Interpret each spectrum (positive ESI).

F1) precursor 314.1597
strong (>30%): 99.0441 [C5H7O2+] 165.0908 [C10H13O2+] 183.1015 [C10H15O3+] 281.1385
medium (5-30%): 93.0700 [C7H9+] 95.0492 [C6H7O+] 97.0650 [C6H9O+] 101.0597 [C5H9O2+] 107.0856 [C8H11+] 109.0647 [C7H9O+] 119.0858 [C9H11+] 123.0803 [C8H11O+] 135.0804 [C9H11O+] 137.0598 [C8H9O2+] 147.0807 [C10H11O+] 149.0963 [C10H13O+] 151.0749 [C9H11O2+] 153.0909 [C9H13O2+] 161.0961 [C11H13O+] 175.1116 [C12H15O+] 181.0860 [C10H13O3+] 193.0860 [C11H13O3+] 203.1062 [C13H15O2+] 207.1012 [C12H15O3+] 221.1167 [C13H17O3+ (C2H7NO3 lost)] 235.0968 [C13H15O4+ (C2H9NO2 lost)] 245.1174 253.1086 263.0922 263.1288 270.0983 [C12H16NO6+ (C3H8 lost)] 271.1293 281.1030 298.0931 299.1163 299.1501
Call: Tentative composition C15H24NO6+. It comes off at 1.8 min.

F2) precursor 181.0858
strong (>30%): 93.0699 [C7H9+ (C3H4O3 lost)] 99.0441 [C5H7O2+ (C5H6O lost)] 107.0856 [C8H11+ (C2H2O3 lost)] 121.0648 [C8H9O+ (C2H4O2 lost)] 121.1012 123.0442 [C7H7O2+ (C3H6O lost)] 135.0805 [C9H11O+ (CH2O2 lost)] 163.0750 [C10H11O2+ (H2O lost)] 163.0869 181.0855 [C10H13O3+ precursor]
medium (5-30%): 79.0544 [C6H7+] 83.0493 [C5H7O+ (C5H6O2 lost)] 91.0542 [C7H7+ (C3H6O3 lost)] 95.0492 [C6H7O+ (C4H6O2 lost)] 95.0854 [C7H11+ (C3H2O3 lost)] 97.0649 [C6H9O+ (C4H4O2 lost)] 107.0492 [C7H7O+ (C3H6O2 lost)] 107.0604 109.0652 [C7H9O+ (C3H4O2 lost)] 111.0806 [C7H11O+ (C3H2O2 lost)] 117.0701 [C9H9+ (CH2O2 + H2O lost)] 119.0853 [C9H11+ (CH2O3 lost)] 122.0603 123.0804 [C8H11O+ (C2H2O2 lost)] 124.0758 135.0442 [C8H7O2+ (C2H6O lost)] 135.0916 135.1169 136.0755 139.0755 [C8H11O2+ (C2H2O lost)] 139.0866 145.1012 153.0909 [C9H13O2+ (CO lost)] 153.1024 163.1107 164.0709
Call: Ion formula C10H13O3+; adduct and structure open. It comes off at 1.9 min.

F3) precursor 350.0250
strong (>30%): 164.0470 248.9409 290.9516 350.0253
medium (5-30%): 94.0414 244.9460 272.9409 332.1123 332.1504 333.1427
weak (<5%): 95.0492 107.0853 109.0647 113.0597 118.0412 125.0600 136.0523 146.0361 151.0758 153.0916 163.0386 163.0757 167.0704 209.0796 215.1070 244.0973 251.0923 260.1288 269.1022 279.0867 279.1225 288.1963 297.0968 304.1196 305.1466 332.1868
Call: Losses from the precursor: C3H9N to 290.9516. Formula candidates: C16H13ClNO4S+ (63% of fragment height). It comes off at 3.0 min.

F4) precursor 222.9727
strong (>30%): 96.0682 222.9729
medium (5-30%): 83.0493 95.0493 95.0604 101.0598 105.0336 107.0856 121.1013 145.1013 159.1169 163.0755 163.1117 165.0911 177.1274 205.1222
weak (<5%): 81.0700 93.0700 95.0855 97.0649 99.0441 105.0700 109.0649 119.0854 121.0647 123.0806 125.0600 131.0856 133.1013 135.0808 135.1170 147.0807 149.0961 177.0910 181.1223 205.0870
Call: Unassigned. It comes off at 6.4 min.

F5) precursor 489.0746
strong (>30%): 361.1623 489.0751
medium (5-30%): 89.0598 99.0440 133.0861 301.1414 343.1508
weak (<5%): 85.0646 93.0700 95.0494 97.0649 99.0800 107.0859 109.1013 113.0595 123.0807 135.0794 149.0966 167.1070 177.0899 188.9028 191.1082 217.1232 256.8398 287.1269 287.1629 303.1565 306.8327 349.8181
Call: Small ions: 133.0861 C6H13O3+, 99.0440 C5H7O2+, 89.0598 C4H9O2+. It comes off at 8.1 min.

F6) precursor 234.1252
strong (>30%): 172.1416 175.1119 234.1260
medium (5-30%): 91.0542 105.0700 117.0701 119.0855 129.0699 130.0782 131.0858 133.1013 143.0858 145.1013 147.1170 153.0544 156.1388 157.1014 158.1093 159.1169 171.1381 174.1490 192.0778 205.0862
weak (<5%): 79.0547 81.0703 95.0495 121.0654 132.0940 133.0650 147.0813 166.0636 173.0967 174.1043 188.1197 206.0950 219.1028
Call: Small ions: 174.1490 C9H20NO2+, 171.1381 C10H19O2+, 159.1169 C12H15+, 157.1014 C12H13+, 156.1388 C9H18NO+, 145.1013 C11H13+, 143.0858 C11H11+, 133.1013 C10H13+, 131.0858 C10H11+, 129.0699 C10H9+, 119.0855 C9H11+, 117.0701 C9H9+, 105.0700 C8H9+, 91.0542 C7H7+. It comes off at 8.7 min.

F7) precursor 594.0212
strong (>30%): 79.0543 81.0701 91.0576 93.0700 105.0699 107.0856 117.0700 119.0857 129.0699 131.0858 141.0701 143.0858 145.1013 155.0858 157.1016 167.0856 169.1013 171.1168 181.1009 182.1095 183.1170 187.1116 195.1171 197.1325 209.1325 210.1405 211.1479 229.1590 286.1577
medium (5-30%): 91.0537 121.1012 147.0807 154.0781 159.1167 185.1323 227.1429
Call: Small ions: 171.1168 C13H15+, 169.1013 C13H13+, 159.1167 C12H15+, 157.1016 C12H13+, 155.0858 C12H11+, 145.1013 C11H13+, 143.0858 C11H11+, 141.0701 C11H9+, 131.0858 C10H11+, 129.0699 C10H9+, 121.1012 C9H13+, 119.0857 C9H11+, 117.0700 C9H9+, 107.0856 C8H11+, 105.0699 C8H9+, 93.0700 C7H9+, 81.0701 C6H9+, 79.0543 C6H7+. It comes off at 9.9 min.

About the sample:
Source given for the study: environmental samples
MS platform: Q Exactive
Study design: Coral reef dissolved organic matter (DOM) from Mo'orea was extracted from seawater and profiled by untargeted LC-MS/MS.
Material: seawater DOM (PPL extract)
Setting: coral reef, Mo'orea
Method: Q Exactive LC-MS/MS, PPL extract
Title: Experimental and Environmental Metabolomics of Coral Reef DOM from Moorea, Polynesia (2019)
